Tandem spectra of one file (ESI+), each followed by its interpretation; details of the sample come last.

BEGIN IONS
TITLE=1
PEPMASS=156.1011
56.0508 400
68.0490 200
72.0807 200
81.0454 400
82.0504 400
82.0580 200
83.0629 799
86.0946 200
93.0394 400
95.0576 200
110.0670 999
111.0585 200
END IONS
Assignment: Small ions: 81.0454 C4H5N2+, 72.0807 C4H10N+. Formula: undetermined. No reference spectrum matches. tR 3.6 min.

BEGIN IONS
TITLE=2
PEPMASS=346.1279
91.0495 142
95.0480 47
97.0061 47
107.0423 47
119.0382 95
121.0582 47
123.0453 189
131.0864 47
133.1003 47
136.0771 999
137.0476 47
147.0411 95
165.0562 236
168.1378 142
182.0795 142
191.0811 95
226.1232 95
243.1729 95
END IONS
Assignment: Ion formula probably C18H20NO6+. This scan alone may not settle the call. tR 3.6 min.

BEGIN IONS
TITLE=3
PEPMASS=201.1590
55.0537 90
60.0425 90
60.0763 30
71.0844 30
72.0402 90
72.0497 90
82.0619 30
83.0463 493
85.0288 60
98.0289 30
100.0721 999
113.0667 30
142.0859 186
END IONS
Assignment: Ion formula probably C10H21N2O2+. The call may need more than this one scan. Some main peaks are unassigned, so the spectrum may be mixed. tR 3.6 min.

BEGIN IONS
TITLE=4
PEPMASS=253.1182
98.9828 333
103.0502 333 C3H7N2O2+
120.0769 999
131.0864 333 C10H11+
138.0430 333
154.1262 333
235.0853 666
END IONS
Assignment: Ion formula probably C12H17N2O4+. Another ion of the same compound would help confirm this. (p = 0.61). tR 3.6 min.

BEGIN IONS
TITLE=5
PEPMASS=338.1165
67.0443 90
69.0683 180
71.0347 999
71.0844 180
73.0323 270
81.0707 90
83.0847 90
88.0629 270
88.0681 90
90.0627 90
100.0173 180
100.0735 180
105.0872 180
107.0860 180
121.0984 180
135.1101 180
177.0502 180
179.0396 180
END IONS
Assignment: Small ions: 107.0860 C8H11+, 83.0847 C6H11+, 81.0707 C6H9+, 71.0844 C5H11+. Formula: undetermined. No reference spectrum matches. tR 3.6 min.

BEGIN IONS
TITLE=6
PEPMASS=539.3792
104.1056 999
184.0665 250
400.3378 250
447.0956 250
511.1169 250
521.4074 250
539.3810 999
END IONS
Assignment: Ion formula probably C26H56N2O7P+. Another ion of the same compound would help confirm this. tR 3.6 min.

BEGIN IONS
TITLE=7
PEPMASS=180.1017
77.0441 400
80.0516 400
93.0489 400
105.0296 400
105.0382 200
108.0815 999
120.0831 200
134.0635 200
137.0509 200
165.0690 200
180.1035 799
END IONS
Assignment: Ion formula probably C10H14NO2+. Some main peaks are unassigned, so the spectrum may be mixed. tR 3.6 min.

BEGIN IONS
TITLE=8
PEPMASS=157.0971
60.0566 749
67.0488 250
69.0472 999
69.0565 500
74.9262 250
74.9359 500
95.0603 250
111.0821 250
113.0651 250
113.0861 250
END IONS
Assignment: Ion formula probably C7H13N2O2+. This scan alone may not settle the call. Some main peaks are unassigned, so the spectrum may be mixed. tR 3.6 min.

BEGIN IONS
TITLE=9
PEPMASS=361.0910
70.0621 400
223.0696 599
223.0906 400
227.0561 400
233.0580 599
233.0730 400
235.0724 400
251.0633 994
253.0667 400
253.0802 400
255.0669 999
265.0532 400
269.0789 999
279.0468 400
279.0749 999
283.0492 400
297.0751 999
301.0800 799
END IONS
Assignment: Ion formula probably C18H17O8+. Another ion of the same compound would help confirm this. Some main peaks are unassigned, so the spectrum may be mixed. tR 3.7 min.

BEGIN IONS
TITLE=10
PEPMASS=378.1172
185.0630 133
195.0761 133
213.0539 133 C13H9O3+
223.0676 266
223.0801 266 C8H15O7+
225.0658 133
227.0688 133 C14H11O3+
239.0708 398 C15H11O3+
251.0700 847 C16H11O3+
251.0833 398
253.0869 266 C16H13O3+
255.0624 664
269.0789 999 C16H13O4+
279.0632 531 C17H11O4+ (loss of CH9NO4)
297.0751 771 C17H13O5+ (loss of CH7NO3)
301.0727 531 C16H13O6+ (loss of C2H7NO2)
315.0938 398
343.0722 266
END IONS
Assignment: Ion formula probably C18H20NO8+. (p = 0.80). tR 3.7 min.

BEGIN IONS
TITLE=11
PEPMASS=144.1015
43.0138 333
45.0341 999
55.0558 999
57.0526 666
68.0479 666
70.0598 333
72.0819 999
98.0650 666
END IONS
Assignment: Ion formula probably C7H14NO2+. Some main peaks are unassigned, so the spectrum may be mixed. tR 3.7 min.

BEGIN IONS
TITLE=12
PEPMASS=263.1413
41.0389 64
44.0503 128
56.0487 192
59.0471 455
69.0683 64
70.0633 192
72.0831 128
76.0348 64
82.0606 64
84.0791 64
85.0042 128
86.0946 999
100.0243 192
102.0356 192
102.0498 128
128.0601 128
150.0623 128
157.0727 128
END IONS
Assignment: Ion formula probably C11H23N2O3S+. Some main peaks are unassigned, so the spectrum may be mixed. The spectrum may be mixed. tR 3.7 min.

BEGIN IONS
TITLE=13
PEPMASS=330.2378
72.0819 999 C4H10N+
88.0167 297
112.0381 148 C5H6NO2+
116.0507 148 C8H6N+
117.0611 148
132.1004 148 C6H14NO2+
171.1449 445
199.1501 148
231.1654 148
END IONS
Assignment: Ion formula C16H32N3O4+; adduct and structure open. This scan alone may not settle the call. (p = 0.91). tR 3.7 min.
Possible structures for C16H31N3O4 [M+H]+ (probability): Val-Val-Ile, CCC(C)C(NC(=O)C(NC(=O)C(N)C(C)C)C(C)C)C(=O)O: 30%; Val-Val-Leu, CC(C)CC(NC(=O)C(NC(=O)C(N)C(C)C)C(C)C)C(=O)O: 5%; Val-Leu-Val, CC(C)CC(NC(=O)C(N)C(C)C)C(=O)NC(C(=O)O)C(C)C: 4%; COC(=O)C(NC(=O)C(NC(=O)C(N)C(C)C)C(C)C)C(C)C: 4%; Val-Ile-Val, CCC(C)C(NC(=O)C(N)C(C)C)C(=O)NC(C(=O)O)C(C)C: 3%; not listed: 54%

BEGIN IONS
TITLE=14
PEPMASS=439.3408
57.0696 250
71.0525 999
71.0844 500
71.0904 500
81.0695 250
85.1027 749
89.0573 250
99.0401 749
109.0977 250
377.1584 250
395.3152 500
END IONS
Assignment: Small ions: 71.0844 C5H11+, 57.0696 C4H9+. Formula: undetermined. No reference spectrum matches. tR 3.7 min.

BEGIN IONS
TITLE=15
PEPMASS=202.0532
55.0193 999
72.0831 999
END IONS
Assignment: Ion formula C8H12NO3S+; adduct and structure open. Another ion of the same compound would help confirm this. tR 3.7 min.

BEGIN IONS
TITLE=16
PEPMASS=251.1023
43.0165 54 C2H3O+
60.0436 67 C2H6NO+
70.0280 178 C3H4NO+
74.0252 83
88.0338 288
94.0655 369 C6H8N+
98.0246 40 C4H4NO2+
99.0093 106
104.0482 67 C7H6N+
118.0605 67
120.0414 262
128.0489 40 C9H6N+
132.0438 107 C8H6NO+
136.0705 67
146.0561 999
150.0554 103 C8H8NO2+
164.0720 40
174.0562 285 C10H8NO2+ (loss of C2H7NO2)
END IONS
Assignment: Likely 2-acetamido-4-(2-aminophenyl)-4-oxobutanoic acid, CC(=O)NC(CC(=O)c1ccccc1N)C(=O)O (C12H14N2O4, [M+H]+). Class: Organooxygen compounds. (p = 0.81). tR 3.7 min.
Possible structures for C12H14N2O4 [M+H]+ (probability): 2-acetamido-4-(2-aminophenyl)-4-oxobutanoic acid, CC(=O)NC(CC(=O)c1ccccc1N)C(=O)O: 81%; not listed: 19%

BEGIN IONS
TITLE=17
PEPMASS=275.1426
67.0534 229 C5H7+
76.0176 183
76.0249 138
86.0059 999 C3H4NS+
86.9901 138 C3H3OS+
93.0678 257
97.0089 480
97.0670 183
109.0976 358
132.0066 746
135.0790 365 C9H11O+
137.0969 138 C9H13O+
151.0554 229 C12H7+
154.1226 633 C9H16NO+
169.0720 138
177.0762 183
195.0819 229 C11H15OS+ (loss of CH8N2O2)
212.1113 831 C11H18NOS+ (loss of CH5NO2)
END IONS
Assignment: Ion C12H23N2O3S+, likely [M+H]+ of C12H22N2O3S; structure open. This scan alone may not settle the call. (p = 0.76). tR 3.7 min.
Possible structures for C12H22N2O3S [M+H]+ (probability): NC(=O)CCCCCCCC1NC(C(=O)O)CS1 (in silico): 11%; not listed: 89%

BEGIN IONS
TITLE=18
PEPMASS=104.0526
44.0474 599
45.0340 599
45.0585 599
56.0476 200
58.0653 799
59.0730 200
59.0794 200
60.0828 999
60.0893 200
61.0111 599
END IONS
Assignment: Ion formula probably C4H10NS+. Possibly formed in the source. Some main peaks are unassigned, so the spectrum may be mixed. The spectrum may be mixed. tR 3.7 min.

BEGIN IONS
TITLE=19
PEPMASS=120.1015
42.0323 55 C2H4N+ (loss of C3H10O2)
43.0202 138
44.0502 55 C2H6N+ (loss of C3H8O2)
45.0557 28
57.8898 55
58.0632 999
59.0719 534
60.0773 55
65.0333 28
74.0916 28
77.0341 55
92.0538 28
102.0922 607 C5H12NO+ (loss of H2O)
103.0500 28
END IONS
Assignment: Ion formula C5H14NO2+; adduct and structure open. This scan alone may not settle the call. (p = 0.98). tR 3.7 min.
Possible structures for C5H13NO2 [M+H]+ (probability): 1-hydroxy-2-(trimethylazaniumyl)ethanolate, C[N+](C)(C)CC([O-])O: 17%; not listed: 83%

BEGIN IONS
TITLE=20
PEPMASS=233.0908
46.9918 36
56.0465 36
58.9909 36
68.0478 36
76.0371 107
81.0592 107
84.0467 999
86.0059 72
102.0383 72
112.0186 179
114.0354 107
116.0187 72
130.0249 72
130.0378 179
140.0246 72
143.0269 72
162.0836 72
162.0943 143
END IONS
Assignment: Ion formula C12H13N2O3+; adduct and structure open. Another ion of the same compound would help confirm this. Some main peaks are unassigned, so the spectrum may be mixed. The spectrum may be mixed. tR 3.7 min.

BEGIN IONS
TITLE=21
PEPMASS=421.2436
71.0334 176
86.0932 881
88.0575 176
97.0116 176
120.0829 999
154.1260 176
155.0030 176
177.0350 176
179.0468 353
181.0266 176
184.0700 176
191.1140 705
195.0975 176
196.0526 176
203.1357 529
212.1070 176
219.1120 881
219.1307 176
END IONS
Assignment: Ion formula probably C21H33N4O5+. Some main peaks are unassigned, so the spectrum may be mixed. The spectrum may be mixed. tR 3.7 min.

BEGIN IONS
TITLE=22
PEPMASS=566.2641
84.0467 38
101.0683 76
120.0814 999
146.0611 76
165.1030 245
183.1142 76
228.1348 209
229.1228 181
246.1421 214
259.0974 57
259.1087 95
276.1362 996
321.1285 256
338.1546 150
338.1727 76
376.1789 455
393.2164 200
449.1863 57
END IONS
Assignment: Small ions: 120.0814 C8H10N+. Often a marker: 120.0814 (phenylalanine immonium); isomers are possible. Candidate ion formulas, none certain: C34H36N3O5+ 0.18. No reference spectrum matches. tR 3.7 min.

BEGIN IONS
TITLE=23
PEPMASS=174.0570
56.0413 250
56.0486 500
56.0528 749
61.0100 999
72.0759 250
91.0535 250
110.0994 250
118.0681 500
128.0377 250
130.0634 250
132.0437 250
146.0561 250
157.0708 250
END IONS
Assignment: Ion formula probably C7H12NO2S+. Another ion of the same compound would help confirm this. tR 3.7 min.

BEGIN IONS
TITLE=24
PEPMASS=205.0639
44.0484 92 C2H6N+
56.0518 143
58.9963 292 C2H3S+
68.0489 37
73.0106 37
74.0626 37
85.0106 999 C4H5S+
86.9913 55
87.0215 37
98.0608 37
102.0397 315
102.0568 200
116.0142 92
116.0248 92
END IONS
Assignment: Ion C7H13N2O3S+, likely [M+H]+ of C7H12N2O3S; structure open. Class: Carboxylic acids and derivatives. (p = 0.75). tR 3.7 min.
Possible structures for C7H12N2O3S [M+H]+ (probability): 2-[(2-methyl-1,3-thiazolidine-4-carbonyl)amino]acetic acid, CC1NC(C(=O)NCC(=O)O)CS1: 24%; C=CSCC(N)C(=O)NCC(=O)O (in silico): 4%; not listed: 72%

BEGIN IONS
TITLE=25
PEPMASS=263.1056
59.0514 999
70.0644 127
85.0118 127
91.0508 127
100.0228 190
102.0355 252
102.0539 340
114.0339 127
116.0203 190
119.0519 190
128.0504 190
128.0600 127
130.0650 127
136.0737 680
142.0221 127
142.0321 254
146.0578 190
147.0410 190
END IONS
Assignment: Small ions: 130.0650 C9H8N+, 128.0504 C9H6N+, 102.0539 C4H8NO2+, 70.0644 C4H8N+. Formula: undetermined. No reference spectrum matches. tR 3.7 min.

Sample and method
Sample origin: Homo sapiens
Mass spectrometer: ABI Sciex 6600 TripleTOF
Sample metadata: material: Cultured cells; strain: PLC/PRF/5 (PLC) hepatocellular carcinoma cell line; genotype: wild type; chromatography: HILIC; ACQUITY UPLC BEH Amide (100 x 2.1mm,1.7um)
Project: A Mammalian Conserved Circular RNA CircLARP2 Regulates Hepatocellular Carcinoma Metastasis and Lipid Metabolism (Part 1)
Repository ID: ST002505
